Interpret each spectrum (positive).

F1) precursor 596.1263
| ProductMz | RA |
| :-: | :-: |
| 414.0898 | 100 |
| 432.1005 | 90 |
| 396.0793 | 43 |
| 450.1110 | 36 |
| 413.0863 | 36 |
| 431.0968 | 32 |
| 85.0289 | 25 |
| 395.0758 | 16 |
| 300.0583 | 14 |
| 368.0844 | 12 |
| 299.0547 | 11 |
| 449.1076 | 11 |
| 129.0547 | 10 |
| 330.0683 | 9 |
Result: Low-mass fragments fit 129.0547 C6H9O3+, 85.0289 C4H5O2+. Retention 4.8 min.

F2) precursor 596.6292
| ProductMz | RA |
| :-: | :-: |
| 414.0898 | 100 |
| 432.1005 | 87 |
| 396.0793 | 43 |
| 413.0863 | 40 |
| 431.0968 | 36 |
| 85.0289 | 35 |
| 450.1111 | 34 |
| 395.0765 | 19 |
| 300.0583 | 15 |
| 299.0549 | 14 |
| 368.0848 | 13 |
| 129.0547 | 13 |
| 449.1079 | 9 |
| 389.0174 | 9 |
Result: Low-mass fragments fit 129.0547 C6H9O3+, 85.0289 C4H5O2+. Retention 4.8 min.

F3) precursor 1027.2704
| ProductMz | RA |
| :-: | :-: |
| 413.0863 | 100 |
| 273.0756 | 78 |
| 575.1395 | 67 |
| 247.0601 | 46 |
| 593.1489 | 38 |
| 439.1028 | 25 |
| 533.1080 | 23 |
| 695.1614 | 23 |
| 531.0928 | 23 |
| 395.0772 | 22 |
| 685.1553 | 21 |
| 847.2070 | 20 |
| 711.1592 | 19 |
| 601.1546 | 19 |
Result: Tentative composition C48H51O25+. Retention 4.8 min.
Annotated peaks: 247.0601 = C13H11O5+ | 273.0756 = C15H13O5+ | 395.0772 = C21H15O8+ | 413.0863 = C21H17O9+ | 439.1028 = C23H19O9+ | 575.1395 = C27H27O14+ | 593.1489 = C27H29O15+ | 601.1546 = C29H29O14+ | 685.1553 = C36H29O14+ | 695.1614 = C34H31O16+ | 847.2070 = C42H39O19+

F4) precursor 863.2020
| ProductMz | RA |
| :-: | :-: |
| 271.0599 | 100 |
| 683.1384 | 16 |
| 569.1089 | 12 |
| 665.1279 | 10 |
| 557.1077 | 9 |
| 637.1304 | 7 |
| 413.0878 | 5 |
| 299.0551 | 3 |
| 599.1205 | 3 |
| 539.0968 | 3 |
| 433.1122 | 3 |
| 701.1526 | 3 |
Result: Tentative composition C42H39O20+. Retention 4.8 min.
Annotated peaks: 271.0599 = C15H11O5+ | 413.0878 = C21H17O9+ | 557.1077 = C30H21O11+ | 569.1089 = C31H21O11+ | 665.1279 = C36H25O13+ | 683.1384 = C36H27O14+

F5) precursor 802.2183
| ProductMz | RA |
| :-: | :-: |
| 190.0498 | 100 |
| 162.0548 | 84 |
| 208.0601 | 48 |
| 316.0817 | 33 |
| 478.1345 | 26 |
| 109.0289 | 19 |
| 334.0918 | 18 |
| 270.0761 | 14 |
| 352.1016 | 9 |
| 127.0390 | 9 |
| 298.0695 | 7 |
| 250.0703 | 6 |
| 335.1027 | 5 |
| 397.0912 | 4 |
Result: Tentative composition C37H40NO19+. Retention 5.0 min.
Annotated peaks: 109.0289 = C6H5O2+ | 127.0390 = C6H7O3+ | 162.0548 = C9H8NO2+ | 190.0498 = C10H8NO3+ | 208.0601 = C10H10NO4+ | 250.0703 = C12H12NO5+ | 270.0761 = C15H12NO4+ | 316.0817 = C16H14NO6+ | 334.0918 = C16H16NO7+ | 352.1016 = C16H18NO8+ | 397.0912 = C21H17O8+ | 478.1345 = C22H24NO11+

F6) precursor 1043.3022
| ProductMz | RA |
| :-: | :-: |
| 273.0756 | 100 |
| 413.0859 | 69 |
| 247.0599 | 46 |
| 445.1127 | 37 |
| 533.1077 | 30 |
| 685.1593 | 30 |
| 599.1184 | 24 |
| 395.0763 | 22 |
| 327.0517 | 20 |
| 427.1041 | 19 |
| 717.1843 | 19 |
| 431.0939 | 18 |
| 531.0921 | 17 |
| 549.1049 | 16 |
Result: Tentative composition C49H55O25+. Retention 5.0 min.
Annotated peaks: 247.0599 = C13H11O5+ | 273.0756 = C15H13O5+ | 327.0517 = C17H11O7+ | 395.0763 = C21H15O8+ | 413.0859 = C21H17O9+ | 427.1041 = C22H19O9+ | 431.0939 = C28H15O5+ | 445.1127 = C22H21O10+

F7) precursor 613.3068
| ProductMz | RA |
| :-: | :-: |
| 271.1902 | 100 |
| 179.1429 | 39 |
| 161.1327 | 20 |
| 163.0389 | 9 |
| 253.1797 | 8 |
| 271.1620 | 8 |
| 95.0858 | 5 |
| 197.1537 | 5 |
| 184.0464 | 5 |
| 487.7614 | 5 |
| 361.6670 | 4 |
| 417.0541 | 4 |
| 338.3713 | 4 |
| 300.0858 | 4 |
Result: Likely formula C27H48O15 ([M+H]+, ion C27H49O15+). Retention 5.0 min.
Annotated peaks: 95.0858 = C7H11+ | 161.1327 = C12H17+ | 163.0389 = C9H7O3+ | 179.1429 = C12H19O+ | 197.1537 = C12H21O2+ | 253.1797 = C15H25O3+ | 271.1902 = C15H27O4+

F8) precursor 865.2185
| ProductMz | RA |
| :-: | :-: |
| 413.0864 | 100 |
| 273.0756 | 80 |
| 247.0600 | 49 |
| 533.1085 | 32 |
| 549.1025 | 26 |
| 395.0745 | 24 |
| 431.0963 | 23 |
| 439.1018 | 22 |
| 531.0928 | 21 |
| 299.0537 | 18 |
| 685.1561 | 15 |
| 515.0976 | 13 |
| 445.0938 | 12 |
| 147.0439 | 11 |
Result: Tentative composition C42H41O20+. Retention 5.3 min.
Annotated peaks: 147.0439 = C9H7O2+ | 247.0600 = C13H11O5+ | 273.0756 = C15H13O5+ | 395.0745 = C21H15O8+ | 413.0864 = C21H17O9+ | 431.0963 = C21H19O10+ | 439.1018 = C23H19O9+ | 445.0938 = C25H17O8+ | 515.0976 = C28H19O10+ | 531.0928 = C28H19O11+ | 533.1085 = C28H21O11+ | 549.1025 = C28H21O12+ | 685.1561 = C36H29O14+

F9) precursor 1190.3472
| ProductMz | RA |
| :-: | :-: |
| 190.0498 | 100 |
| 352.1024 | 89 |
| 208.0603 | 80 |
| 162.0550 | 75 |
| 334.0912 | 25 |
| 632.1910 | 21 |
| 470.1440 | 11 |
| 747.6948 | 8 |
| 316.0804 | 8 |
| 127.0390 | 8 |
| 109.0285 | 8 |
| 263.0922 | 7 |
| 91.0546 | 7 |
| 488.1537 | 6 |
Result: Low-mass fragments fit 109.0285 C6H5O2+, 91.0546 C7H7+. Retention 5.3 min.

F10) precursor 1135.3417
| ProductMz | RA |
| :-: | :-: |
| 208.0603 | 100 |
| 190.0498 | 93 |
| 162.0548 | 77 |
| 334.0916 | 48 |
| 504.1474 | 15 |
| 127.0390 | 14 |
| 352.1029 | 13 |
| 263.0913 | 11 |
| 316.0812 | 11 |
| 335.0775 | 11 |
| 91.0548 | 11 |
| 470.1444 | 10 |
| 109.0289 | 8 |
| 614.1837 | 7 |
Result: Tentative composition C70H53O15+. The selected precursor is its M+2 isotope peak. Retention 5.3 min.

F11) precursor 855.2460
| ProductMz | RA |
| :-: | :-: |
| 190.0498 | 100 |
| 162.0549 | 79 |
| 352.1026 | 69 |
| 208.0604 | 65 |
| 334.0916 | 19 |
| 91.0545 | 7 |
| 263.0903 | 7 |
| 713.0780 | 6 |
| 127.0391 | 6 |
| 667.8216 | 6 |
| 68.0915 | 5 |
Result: Low-mass fragments fit 127.0391 C6H7O3+, 91.0545 C7H7+. Retention 5.4 min.

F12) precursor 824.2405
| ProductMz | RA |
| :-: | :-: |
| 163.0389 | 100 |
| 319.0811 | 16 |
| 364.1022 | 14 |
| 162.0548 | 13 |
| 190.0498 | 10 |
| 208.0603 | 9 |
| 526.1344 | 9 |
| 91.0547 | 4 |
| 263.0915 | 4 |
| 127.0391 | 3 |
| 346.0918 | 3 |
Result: Likely formula C40H41NO18 ([M+H]+, ion C40H42NO18+). Retention 5.5 min.
Annotated peaks: 91.0547 = C7H7+ | 162.0548 = C9H8NO2+ | 163.0389 = C9H7O3+ | 190.0498 = C10H8NO3+ | 208.0603 = C10H10NO4+ | 263.0915 = C14H15O5+ | 319.0811 = C16H15O7+ | 364.1022 = C17H18NO8+ | 526.1344 = C26H24NO11+

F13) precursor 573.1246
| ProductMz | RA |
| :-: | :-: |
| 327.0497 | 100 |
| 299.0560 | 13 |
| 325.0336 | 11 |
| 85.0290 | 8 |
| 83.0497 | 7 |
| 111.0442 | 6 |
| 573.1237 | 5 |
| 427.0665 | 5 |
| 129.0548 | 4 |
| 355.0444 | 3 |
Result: Tentative composition C27H25O14+. Retention 5.5 min.
Annotated peaks: 83.0497 = C5H7O+ | 85.0290 = C4H5O2+ | 111.0442 = C6H7O2+ | 299.0560 = C16H11O6+ | 325.0336 = C17H9O7+ | 327.0497 = C17H11O7+ | 427.0665 = C21H15O10+ | 573.1237 = C27H25O14+ (precursor)

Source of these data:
Source: Schizachyrium scoparium
Mass spectrometer: Orbitrap Fusion
Material: leaf
Setting: botanical garden, adult live plants
Dataset: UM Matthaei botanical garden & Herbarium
Keywords: Plant peptides
